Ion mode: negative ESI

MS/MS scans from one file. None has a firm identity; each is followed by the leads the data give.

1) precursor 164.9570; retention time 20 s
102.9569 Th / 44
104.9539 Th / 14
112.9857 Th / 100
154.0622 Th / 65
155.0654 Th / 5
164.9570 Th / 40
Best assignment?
Reads as inorganic or metal-containing ion. Confidence 0.80.

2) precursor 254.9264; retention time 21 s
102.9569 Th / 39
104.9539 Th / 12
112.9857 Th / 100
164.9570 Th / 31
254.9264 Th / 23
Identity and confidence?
Reads as inorganic or metal-containing ion. Confidence 0.80.

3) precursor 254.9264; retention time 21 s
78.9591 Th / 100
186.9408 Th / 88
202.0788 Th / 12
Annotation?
Reads as inorganic or metal-containing ion. A better scan would help confirm this. Confidence 0.78.

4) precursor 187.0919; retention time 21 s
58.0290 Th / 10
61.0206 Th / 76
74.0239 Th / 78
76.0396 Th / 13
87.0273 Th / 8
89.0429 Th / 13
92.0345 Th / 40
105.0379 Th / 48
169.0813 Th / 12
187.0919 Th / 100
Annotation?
Mass differences fit H2O to 169.0813.

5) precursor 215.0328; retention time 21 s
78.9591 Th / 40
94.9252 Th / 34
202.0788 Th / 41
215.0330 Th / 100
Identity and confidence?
Composition C5H12O7P-; not identified further. A better scan would help confirm this.

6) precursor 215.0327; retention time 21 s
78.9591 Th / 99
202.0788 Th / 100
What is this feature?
Likely formula C5H13O7P ([M-H]-, ion C5H12O7P-). Much of the strong signal is not assigned to this ion.

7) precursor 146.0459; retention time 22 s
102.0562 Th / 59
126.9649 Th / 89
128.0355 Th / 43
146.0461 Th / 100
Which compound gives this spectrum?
Composition C5H8NO4-; not identified further. Confidence 0.99.
Peaks: 146.0461 = precursor; 128.0355 = C5H6NO3- (loss of H2O); 102.0562 = C4H8NO2- (loss of CO2)

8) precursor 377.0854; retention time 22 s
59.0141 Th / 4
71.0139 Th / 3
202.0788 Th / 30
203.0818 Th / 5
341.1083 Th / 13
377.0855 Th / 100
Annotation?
Mass differences fit HCl to 341.1083. Small ions: 71.0139 C3H3O2-, 59.0141 C2H3O2-.

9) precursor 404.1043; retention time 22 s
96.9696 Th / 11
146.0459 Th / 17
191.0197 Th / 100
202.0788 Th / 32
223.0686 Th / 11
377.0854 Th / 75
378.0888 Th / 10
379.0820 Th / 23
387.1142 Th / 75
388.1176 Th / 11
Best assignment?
Small ions: 146.0459 C5H8NO4-.

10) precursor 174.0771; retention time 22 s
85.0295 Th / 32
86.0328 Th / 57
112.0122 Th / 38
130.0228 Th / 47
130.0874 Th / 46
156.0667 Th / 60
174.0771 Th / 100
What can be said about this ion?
Likely formula C7H13NO4 ([M-H]-, ion C7H12NO4-).

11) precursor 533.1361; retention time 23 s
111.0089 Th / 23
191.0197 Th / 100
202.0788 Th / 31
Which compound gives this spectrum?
Likely formula C18H30O18 ([M-H]-, ion C18H29O18-). A better scan would help confirm this. Confidence 0.91.
Peaks: 191.0197 = C6H7O7-; 111.0089 = C5H3O3-

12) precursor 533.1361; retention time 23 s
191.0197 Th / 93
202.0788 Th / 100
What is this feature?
Likely formula C18H30O18 ([M-H]-, ion C18H29O18-). A better scan would help confirm this. Confidence 0.91.
Peaks: 191.0197 = C6H7O7-

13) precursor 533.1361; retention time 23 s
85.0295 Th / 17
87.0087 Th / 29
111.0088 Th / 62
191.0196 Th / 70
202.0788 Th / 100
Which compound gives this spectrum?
Likely formula C18H30O18 ([M-H]-, ion C18H29O18-). A better scan would help confirm this. Confidence 0.91.
Peaks: 191.0196 = C6H7O7-; 111.0088 = C5H3O3-; 87.0087 = C3H3O3-; 85.0295 = C4H5O2-

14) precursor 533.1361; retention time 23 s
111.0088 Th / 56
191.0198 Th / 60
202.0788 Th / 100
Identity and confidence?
Likely formula C18H30O18 ([M-H]-, ion C18H29O18-). A better scan would help confirm this. Confidence 0.91.
Peaks: 191.0198 = C6H7O7-; 111.0088 = C5H3O3-

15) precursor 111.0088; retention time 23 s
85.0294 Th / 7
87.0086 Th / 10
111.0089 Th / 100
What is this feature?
Composition C5H3O3-; not identified further.

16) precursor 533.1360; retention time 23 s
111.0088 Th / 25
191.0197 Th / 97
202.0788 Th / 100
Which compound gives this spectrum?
Likely formula C18H30O18 ([M-H]-, ion C18H29O18-). A better scan would help confirm this. Confidence 0.91.
Peaks: 191.0197 = C6H7O7-; 111.0088 = C5H3O3-

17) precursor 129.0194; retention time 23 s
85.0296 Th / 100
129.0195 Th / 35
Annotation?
Composition C5H5O4-; not identified further. Another ion of the same compound would help confirm this. Confidence 0.93.
Peaks: 129.0195 = precursor; 85.0296 = C4H5O2- (loss of CO2)

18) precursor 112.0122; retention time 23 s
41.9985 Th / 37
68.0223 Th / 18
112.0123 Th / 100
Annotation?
Tentative composition C5H3O3-. What was isolated is the M+1 isotope of that ion.

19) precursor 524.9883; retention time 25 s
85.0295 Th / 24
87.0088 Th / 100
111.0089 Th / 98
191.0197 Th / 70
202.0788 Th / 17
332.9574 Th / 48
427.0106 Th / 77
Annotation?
Mass differences fit H3PO4 to 427.0106. Small ions: 111.0089 C5H3O3-, 87.0088 C3H3O3-, 85.0295 C4H5O2-.

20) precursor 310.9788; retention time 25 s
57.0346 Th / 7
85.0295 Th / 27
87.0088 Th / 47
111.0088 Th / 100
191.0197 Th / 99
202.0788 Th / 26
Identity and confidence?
Small ions: 87.0088 C3H3O3-, 85.0295 C4H5O2-, 57.0346 C3H5O-.

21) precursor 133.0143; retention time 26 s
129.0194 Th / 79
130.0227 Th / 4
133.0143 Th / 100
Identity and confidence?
Composition C4H5O5-; not identified further. A better scan would help confirm this.

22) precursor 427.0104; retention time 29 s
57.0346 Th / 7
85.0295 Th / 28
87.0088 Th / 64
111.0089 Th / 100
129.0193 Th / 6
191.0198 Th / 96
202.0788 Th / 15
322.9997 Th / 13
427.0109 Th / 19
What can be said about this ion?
Ranked ion formulas (unconfirmed): C17H13Cl2N2O7- (100% of fragment height). Small ions: 129.0193 C5H5O4-, 111.0089 C5H3O3-, 87.0088 C3H3O3-, 85.0295 C4H5O2-, 57.0346 C3H5O-.

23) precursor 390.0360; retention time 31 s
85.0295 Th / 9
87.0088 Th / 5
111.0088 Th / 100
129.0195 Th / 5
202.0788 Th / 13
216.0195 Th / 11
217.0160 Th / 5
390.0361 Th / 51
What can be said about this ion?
Ranked ion formulas (unconfirmed): C16H12ClF3NO5- (100% of fragment height). Small ions: 129.0195 C5H5O4-, 111.0088 C5H3O3-, 87.0088 C3H3O3-, 85.0295 C4H5O2-.

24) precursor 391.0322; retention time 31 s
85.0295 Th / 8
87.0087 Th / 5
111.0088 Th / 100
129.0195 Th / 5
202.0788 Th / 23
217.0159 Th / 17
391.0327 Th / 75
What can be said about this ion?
Small ions: 111.0088 C5H3O3-, 85.0295 C4H5O2-.

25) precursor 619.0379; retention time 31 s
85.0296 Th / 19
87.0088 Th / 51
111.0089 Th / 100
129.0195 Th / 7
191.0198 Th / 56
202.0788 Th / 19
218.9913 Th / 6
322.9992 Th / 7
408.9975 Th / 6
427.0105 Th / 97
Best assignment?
Small ions: 129.0195 C5H5O4-, 111.0089 C5H3O3-, 87.0088 C3H3O3-, 85.0296 C4H5O2-.

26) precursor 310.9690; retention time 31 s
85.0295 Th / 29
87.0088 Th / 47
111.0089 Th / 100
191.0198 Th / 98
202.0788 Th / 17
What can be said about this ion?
Small ions: 87.0088 C3H3O3-, 85.0295 C4H5O2-.

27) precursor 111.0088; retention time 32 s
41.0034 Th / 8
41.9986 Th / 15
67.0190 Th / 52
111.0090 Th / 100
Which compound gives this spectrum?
Tentatively 2-Furoic acid, O=C(O)c1ccco1 (C5H4O3, [M-H]-). Confidence 0.51.
Peaks: 111.0090 = precursor; 67.0190 = C4H3O- (loss of CO2); 41.0034 = C2HO- (loss of C3H2O2)
Chance of each structure for C5H4O3 [M-H]-: 51% 2-Furoic acid, O=C(O)c1ccco1; 9% 4-hydroxycyclopent-4-ene-1,3-dione, O=C1C=C(O)C(=O)C1; 7% 3-Furoic acid, O=C(O)c1ccoc1; 6% 4-hydroxy-5-methylidenefuran-2-one, C=C1OC(=O)C=C1O; 27% not listed

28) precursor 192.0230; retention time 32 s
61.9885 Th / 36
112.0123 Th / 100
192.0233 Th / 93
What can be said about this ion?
Composition C6H7O7-; not identified further. What was isolated is the M+1 isotope of that ion.

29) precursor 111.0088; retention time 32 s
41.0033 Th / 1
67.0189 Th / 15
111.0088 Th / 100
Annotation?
Tentatively 2-Furoic acid, O=C(O)c1ccco1 (C5H4O3, [M-H]-). Confidence 0.51.
Peaks: 111.0088 = precursor; 67.0189 = C4H3O- (loss of CO2); 41.0033 = C2HO- (loss of C3H2O2)
Chance of each structure for C5H4O3 [M-H]-: 51% 2-Furoic acid, O=C(O)c1ccco1; 9% 4-hydroxycyclopent-4-ene-1,3-dione, O=C1C=C(O)C(=O)C1; 7% 3-Furoic acid, O=C(O)c1ccoc1; 6% 4-hydroxy-5-methylidenefuran-2-one, C=C1OC(=O)C=C1O; 27% not listed

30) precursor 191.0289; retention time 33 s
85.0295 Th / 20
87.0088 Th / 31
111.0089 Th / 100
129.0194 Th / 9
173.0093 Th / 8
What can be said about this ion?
No confident match or formula.

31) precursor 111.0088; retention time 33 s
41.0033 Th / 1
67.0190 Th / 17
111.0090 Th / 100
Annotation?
Tentatively 2-Furoic acid, O=C(O)c1ccco1 (C5H4O3, [M-H]-). Confidence 0.51.
Peaks: 111.0090 = precursor; 67.0190 = C4H3O- (loss of CO2); 41.0033 = C2HO- (loss of C3H2O2)
Chance of each structure for C5H4O3 [M-H]-: 51% 2-Furoic acid, O=C(O)c1ccco1; 9% 4-hydroxycyclopent-4-ene-1,3-dione, O=C1C=C(O)C(=O)C1; 7% 3-Furoic acid, O=C(O)c1ccoc1; 6% 4-hydroxy-5-methylidenefuran-2-one, C=C1OC(=O)C=C1O; 27% not listed

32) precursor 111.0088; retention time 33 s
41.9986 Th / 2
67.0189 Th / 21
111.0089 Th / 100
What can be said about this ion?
Tentatively 2-Furoic acid, O=C(O)c1ccco1 (C5H4O3, [M-H]-). Confidence 0.51.
Peaks: 111.0089 = precursor; 67.0189 = C4H3O- (loss of CO2)
Chance of each structure for C5H4O3 [M-H]-: 51% 2-Furoic acid, O=C(O)c1ccco1; 9% 4-hydroxycyclopent-4-ene-1,3-dione, O=C1C=C(O)C(=O)C1; 7% 3-Furoic acid, O=C(O)c1ccoc1; 6% 4-hydroxy-5-methylidenefuran-2-one, C=C1OC(=O)C=C1O; 27% not listed

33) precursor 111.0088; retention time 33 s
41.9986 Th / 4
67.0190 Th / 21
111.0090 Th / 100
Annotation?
Tentatively 2-Furoic acid, O=C(O)c1ccco1 (C5H4O3, [M-H]-). Confidence 0.51.
Peaks: 111.0090 = precursor; 67.0190 = C4H3O- (loss of CO2)
Chance of each structure for C5H4O3 [M-H]-: 51% 2-Furoic acid, O=C(O)c1ccco1; 9% 4-hydroxycyclopent-4-ene-1,3-dione, O=C1C=C(O)C(=O)C1; 7% 3-Furoic acid, O=C(O)c1ccoc1; 6% 4-hydroxy-5-methylidenefuran-2-one, C=C1OC(=O)C=C1O; 27% not listed

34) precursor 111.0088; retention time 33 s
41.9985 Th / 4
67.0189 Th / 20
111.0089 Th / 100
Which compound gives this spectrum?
Tentatively 2-Furoic acid, O=C(O)c1ccco1 (C5H4O3, [M-H]-). Confidence 0.51.
Peaks: 111.0089 = precursor; 67.0189 = C4H3O- (loss of CO2)
Chance of each structure for C5H4O3 [M-H]-: 51% 2-Furoic acid, O=C(O)c1ccco1; 9% 4-hydroxycyclopent-4-ene-1,3-dione, O=C1C=C(O)C(=O)C1; 7% 3-Furoic acid, O=C(O)c1ccoc1; 6% 4-hydroxy-5-methylidenefuran-2-one, C=C1OC(=O)C=C1O; 27% not listed
